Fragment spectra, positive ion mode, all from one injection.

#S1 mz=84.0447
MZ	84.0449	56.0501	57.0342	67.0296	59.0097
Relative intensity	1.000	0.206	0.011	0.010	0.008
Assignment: Likely formula C4H5NO ([M+H]+, ion C4H6NO+). tR 9.0 min.
Peak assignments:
- 84.0449 C4H6NO+ precursor
- 57.0342 C3H5O+ (loss of HCN)
- 56.0501 C3H6N+ (loss of CO)

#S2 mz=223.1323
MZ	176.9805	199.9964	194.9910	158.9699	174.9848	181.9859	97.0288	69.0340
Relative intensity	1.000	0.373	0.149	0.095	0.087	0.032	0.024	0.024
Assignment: Tentative composition C13H19O3+. This ion alone may not settle the call. Much of the strong signal is not assigned to this ion. tR 9.2 min.

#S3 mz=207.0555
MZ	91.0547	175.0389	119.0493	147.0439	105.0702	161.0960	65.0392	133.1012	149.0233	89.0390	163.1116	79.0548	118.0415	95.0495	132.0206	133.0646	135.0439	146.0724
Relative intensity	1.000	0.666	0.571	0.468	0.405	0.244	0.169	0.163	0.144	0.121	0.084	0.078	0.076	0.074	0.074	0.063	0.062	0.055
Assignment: Small ions: 105.0702 C8H9+, 95.0495 C6H7O+, 91.0547 C7H7+, 89.0390 C7H5+, 65.0392 C5H5+. Possible markers: 91.0547 (benzyl or tropylium). Formula: undetermined. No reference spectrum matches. tR 9.3 min.

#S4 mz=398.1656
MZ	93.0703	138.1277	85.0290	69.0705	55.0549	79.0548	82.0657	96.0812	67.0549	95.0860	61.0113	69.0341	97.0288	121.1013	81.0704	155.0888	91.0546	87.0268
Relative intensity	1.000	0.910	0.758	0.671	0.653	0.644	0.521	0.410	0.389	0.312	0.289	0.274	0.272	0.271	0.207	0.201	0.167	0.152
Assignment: [M+H]+ of C16H31NO6S2; a weak lead is 8-methylthiooctylglucosinolate, CSCCCCCCCCC(=NO)SC1OC(CO)C(O)C(O)C1O or something close to it. Class: Organooxygen compounds. tR 9.4 min.
Peak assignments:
- 155.0888 C9H15S+
- 138.1277 C9H16N+
- 121.1013 C9H13+
- 97.0288 C5H5O2+
- 96.0812 C6H10N+
- 95.0860 C7H11+
- 93.0703 C7H9+
- 91.0546 C7H7+
- 87.0268 C4H7S+
- 85.0290 C4H5O2+
- 82.0657 C5H8N+
- 81.0704 C6H9+
- 79.0548 C6H7+
- 69.0705 C5H9+
- 69.0341 C4H5O+
- 67.0549 C5H7+
- 61.0113 C2H5S+
- 55.0549 C4H7+
Candidates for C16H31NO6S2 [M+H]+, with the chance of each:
- 8-methylthiooctylglucosinolate, CSCCCCCCCCC(=NO)SC1OC(CO)C(O)C(O)C1O (0.21)
- none of these (0.79)

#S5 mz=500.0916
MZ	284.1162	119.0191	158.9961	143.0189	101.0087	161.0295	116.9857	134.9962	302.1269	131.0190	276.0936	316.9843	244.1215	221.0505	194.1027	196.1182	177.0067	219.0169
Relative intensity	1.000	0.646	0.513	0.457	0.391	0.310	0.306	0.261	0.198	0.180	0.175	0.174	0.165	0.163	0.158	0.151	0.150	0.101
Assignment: Formula: undetermined. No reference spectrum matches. tR 9.5 min.

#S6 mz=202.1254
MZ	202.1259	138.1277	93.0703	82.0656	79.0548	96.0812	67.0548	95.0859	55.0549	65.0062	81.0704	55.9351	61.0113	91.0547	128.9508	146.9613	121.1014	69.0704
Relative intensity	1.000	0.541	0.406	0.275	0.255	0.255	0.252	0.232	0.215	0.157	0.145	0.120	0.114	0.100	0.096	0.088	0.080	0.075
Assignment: [M+H]+ of C10H19NOS; best candidate, uncertain: 9-methanesulfinylnonanenitrile, C[S+]([O-])CCCCCCCCC#N. Class: Sulfoxides. tR 9.5 min.
Peak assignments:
- 202.1259 C10H20NOS+ precursor
- 138.1277 C9H16N+ (loss of CH4OS)
- 121.1014 C9H13+ (loss of CH7NOS)
- 96.0812 C6H10N+
- 95.0859 C7H11+
- 93.0703 C7H9+
- 91.0547 C7H7+
- 82.0656 C5H8N+
- 81.0704 C6H9+
- 79.0548 C6H7+
- 69.0704 C5H9+
- 67.0548 C5H7+
- 65.0062 CH5OS+
- 61.0113 C2H5S+
- 55.0549 C4H7+
Candidates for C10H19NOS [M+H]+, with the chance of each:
- 9-methanesulfinylnonanenitrile, C[S+]([O-])CCCCCCCCC#N (0.66)
- none of these (0.34)

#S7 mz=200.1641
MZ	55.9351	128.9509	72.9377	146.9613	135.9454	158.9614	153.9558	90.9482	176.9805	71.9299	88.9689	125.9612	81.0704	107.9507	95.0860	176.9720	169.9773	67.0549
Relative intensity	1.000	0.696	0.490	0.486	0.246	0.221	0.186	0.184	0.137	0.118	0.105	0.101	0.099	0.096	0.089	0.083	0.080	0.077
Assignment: Tentative composition C11H22NO2+. The call may need more than this one scan. Much of the strong signal is not assigned to this ion. tR 9.6 min.

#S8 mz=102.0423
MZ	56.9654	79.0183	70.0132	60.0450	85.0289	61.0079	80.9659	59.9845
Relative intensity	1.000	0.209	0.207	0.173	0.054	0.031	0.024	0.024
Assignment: Small ions: 60.0450 C2H6NO+. Formula: undetermined. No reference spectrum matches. tR 9.7 min.

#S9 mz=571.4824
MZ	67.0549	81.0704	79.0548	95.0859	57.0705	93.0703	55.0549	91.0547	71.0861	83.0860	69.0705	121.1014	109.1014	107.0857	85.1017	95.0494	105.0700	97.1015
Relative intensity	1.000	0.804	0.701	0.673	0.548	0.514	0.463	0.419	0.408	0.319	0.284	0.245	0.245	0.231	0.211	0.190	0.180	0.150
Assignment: Small ions: 121.1014 C9H13+, 109.1014 C8H13+, 107.0857 C8H11+, 105.0700 C8H9+, 97.1015 C7H13+, 95.0859 C7H11+, 95.0494 C6H7O+, 93.0703 C7H9+, 91.0547 C7H7+, 85.1017 C6H13+, 83.0860 C6H11+, 81.0704 C6H9+, 79.0548 C6H7+, 71.0861 C5H11+, 69.0705 C5H9+, 67.0549 C5H7+, 57.0705 C4H9+, 55.0549 C4H7+. Possible markers: 91.0547 (benzyl or tropylium). Candidate ion formulas, none certain: C34H68O4P+, score 0.12. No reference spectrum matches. tR 9.8 min.

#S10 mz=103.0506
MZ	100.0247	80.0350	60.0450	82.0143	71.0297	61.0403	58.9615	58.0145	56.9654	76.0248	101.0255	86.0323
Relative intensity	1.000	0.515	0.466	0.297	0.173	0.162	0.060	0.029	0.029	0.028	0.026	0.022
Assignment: Losses from the precursor: C2H2O to 61.0403, HNCO to 60.0450. Small ions: 60.0450 C2H6NO+. Formula: undetermined. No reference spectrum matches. tR 9.9 min.

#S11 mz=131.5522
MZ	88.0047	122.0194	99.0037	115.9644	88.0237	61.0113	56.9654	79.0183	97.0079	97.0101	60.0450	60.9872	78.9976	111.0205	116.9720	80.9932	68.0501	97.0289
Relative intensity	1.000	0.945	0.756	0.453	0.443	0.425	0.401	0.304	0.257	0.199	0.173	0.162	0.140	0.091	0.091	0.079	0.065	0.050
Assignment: Formula: undetermined. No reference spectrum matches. tR 9.9 min.

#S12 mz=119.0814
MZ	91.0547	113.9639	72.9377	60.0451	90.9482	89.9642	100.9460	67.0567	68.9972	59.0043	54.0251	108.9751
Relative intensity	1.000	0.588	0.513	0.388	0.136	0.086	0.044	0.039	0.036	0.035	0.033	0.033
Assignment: Tentative composition C4H11N2O2+. Much of the strong signal is not assigned to this ion. tR 10.2 min.

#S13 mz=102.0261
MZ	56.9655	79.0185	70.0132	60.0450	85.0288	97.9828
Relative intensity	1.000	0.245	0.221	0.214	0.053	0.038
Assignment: Formula: undetermined. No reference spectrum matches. tR 10.2 min.

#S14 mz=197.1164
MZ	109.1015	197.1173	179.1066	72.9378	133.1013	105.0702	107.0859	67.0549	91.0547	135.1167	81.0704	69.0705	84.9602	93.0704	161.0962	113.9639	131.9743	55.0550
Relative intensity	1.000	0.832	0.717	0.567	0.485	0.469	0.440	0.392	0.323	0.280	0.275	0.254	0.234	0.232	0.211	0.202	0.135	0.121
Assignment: Likely formula C11H16O3 ([M+H]+, ion C11H17O3+). tR 10.5 min.
Peak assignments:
- 197.1173 C11H17O3+ precursor
- 179.1066 C11H15O2+ (loss of H2O)
- 161.0962 C11H13O+ (loss of 2 H2O)
- 135.1167 C10H15+ (loss of CH2O3)
- 133.1013 C10H13+ (loss of CH2O2 + H2O)
- 109.1015 C8H13+ (loss of C3H4O3)
- 107.0859 C8H11+ (loss of C3H6O3)
- 105.0702 C8H9+ (loss of C3H8O3)
- 93.0704 C7H9+
- 91.0547 C7H7+
- 81.0704 C6H9+
- 69.0705 C5H9+
- 67.0549 C5H7+
- 55.0550 C4H7+
Candidates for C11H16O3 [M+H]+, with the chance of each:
- Loliolide, CC1(C)CC(O)CC2(C)OC(=O)C=C12 (0.46)
- CC12CCC(C(=CO)C(=O)O1)C2(C)C (0.05)
- CC1(C)C2CCC1(C)C1OC(=O)OC21 (in silico) (0.03)
- none of these (0.46)

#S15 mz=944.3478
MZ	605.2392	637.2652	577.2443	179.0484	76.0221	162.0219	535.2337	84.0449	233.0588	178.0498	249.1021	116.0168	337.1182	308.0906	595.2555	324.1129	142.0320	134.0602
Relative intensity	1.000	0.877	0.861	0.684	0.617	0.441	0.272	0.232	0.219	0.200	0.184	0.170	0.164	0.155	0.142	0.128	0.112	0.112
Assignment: Small ions: 84.0449 C4H6NO+. Possible markers: 84.0449 (glutamate or glutamine fragment). Formula: undetermined. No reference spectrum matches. tR 10.5 min.

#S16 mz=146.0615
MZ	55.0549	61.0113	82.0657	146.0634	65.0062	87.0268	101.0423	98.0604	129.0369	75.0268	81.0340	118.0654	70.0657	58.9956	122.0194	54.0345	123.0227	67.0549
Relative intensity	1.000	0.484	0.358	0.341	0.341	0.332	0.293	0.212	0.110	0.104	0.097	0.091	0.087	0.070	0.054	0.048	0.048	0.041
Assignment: Likely formula C6H11NOS ([M+H]+, ion C6H12NOS+). tR 10.6 min.
Peak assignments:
- 146.0634 C6H12NOS+ precursor
- 129.0369 C6H9OS+ (loss of NH3)
- 101.0423 C5H9S+ (loss of CH3NO)
- 98.0604 C5H8NO+ (loss of CH4S)
- 87.0268 C4H7S+ (loss of C2H5NO)
- 82.0657 C5H8N+ (loss of CH4OS)
- 81.0340 C5H5O+ (loss of CH7NS)
- 75.0268 C3H7S+ (loss of C3H5NO)
- 70.0657 C4H8N+ (loss of C2H4OS)
- 67.0549 C5H7+ (loss of CH5NOS)
- 65.0062 CH5OS+ (loss of C5H7N)
- 61.0113 C2H5S+ (loss of C4H7NO)
- 58.9956 C2H3S+ (loss of C4H9NO)
- 55.0549 C4H7+ (loss of C2H5NOS)
- 54.0345 C3H4N+ (loss of C3H8OS)

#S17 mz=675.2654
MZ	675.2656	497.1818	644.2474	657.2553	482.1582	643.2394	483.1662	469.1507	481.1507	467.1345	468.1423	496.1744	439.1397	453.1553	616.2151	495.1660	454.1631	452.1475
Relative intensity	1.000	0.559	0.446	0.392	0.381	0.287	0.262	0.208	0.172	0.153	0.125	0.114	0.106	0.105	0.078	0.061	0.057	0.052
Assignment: Candidate ion formulas, none certain: C34H43O14+, score 0.59; C35H39N4O10+, score 0.09. If right, neutral C34H42O14, [M+H]+. If C34H43O14+: fragments: 657.2553 C34H41O13+, 643.2394 C33H39O13+, 497.1818 C27H29O9+, 495.1660 C27H27O9+, 483.1662 C26H27O9+, 481.1507 C26H25O9+, 469.1507 C25H25O9+, 467.1345 C25H23O9+, 453.1553 C25H25O8+, 439.1397 C24H23O8+. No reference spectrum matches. tR 10.6 min.

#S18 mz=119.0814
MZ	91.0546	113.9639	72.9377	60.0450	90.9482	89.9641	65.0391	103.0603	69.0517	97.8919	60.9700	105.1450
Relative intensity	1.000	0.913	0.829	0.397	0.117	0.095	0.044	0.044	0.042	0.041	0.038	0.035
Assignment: Tentative composition C4H11N2O2+. Much of the strong signal is not assigned to this ion. tR 10.6 min.

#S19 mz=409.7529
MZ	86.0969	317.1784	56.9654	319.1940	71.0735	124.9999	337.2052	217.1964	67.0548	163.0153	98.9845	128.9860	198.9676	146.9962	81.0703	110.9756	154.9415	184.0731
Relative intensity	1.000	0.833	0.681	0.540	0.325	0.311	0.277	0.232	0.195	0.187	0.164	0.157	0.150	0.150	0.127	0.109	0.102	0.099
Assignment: Small ions: 86.0969 C5H12N+, 81.0703 C6H9+, 67.0548 C5H7+. Formula: undetermined. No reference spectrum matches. tR 10.8 min.

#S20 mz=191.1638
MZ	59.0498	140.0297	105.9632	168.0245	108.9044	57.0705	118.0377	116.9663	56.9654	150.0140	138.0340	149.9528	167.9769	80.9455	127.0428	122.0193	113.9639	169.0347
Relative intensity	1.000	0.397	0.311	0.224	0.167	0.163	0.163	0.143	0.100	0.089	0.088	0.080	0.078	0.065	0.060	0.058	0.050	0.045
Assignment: Likely formula C10H22O3 ([M+H]+, ion C10H23O3+). Much of the strong signal is not assigned to this ion. tR 10.9 min.

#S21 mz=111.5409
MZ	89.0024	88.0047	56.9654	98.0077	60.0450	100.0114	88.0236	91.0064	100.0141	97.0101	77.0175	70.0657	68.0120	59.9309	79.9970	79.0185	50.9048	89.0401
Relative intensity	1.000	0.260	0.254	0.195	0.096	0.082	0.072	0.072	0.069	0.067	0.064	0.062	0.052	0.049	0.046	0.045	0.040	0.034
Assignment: Formula: undetermined. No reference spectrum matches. tR 11.1 min.

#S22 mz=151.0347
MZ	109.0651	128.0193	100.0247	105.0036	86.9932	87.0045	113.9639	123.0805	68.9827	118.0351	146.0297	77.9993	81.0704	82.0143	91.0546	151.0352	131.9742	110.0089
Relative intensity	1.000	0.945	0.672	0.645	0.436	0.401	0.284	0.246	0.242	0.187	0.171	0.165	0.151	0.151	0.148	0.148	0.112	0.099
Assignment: Small ions: 91.0546 C7H7+. Formula: undetermined. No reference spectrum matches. tR 11.2 min.

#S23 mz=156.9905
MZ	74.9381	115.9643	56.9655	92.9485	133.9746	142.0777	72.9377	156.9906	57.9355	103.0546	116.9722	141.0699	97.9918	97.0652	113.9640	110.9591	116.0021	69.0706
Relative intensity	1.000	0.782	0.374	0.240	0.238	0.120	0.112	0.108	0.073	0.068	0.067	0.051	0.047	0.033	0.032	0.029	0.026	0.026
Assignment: Likely inorganic or metal-containing ion. tR 11.3 min.

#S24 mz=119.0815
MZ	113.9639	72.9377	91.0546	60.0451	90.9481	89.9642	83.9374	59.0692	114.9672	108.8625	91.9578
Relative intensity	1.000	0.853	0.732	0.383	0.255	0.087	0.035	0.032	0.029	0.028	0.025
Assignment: Tentative composition C4H11N2O2+. Much of the strong signal is not assigned to this ion. tR 11.3 min.

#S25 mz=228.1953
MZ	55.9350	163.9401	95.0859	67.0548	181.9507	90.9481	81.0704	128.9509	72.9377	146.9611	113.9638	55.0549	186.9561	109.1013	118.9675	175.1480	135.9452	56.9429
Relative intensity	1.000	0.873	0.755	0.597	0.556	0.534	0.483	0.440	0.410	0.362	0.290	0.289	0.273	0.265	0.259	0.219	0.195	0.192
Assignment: Tentative composition C13H26NO2+. Much of the strong signal is not assigned to this ion. tR 11.5 min.

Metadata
Source: Arabidopsis thaliana
Mass spectrometer: Q Exactive
Preparation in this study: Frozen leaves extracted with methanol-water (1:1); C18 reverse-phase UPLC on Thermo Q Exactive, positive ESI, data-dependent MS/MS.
Setting: ambient light
Extract: methanol-water (1:1)
Genotype: wild type (Col)
Material: leaves
Method: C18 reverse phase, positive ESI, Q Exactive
Time: 6 h after wounding
Treatment: wounding
Study: Athaliana WT mutant 0-6h positive mode
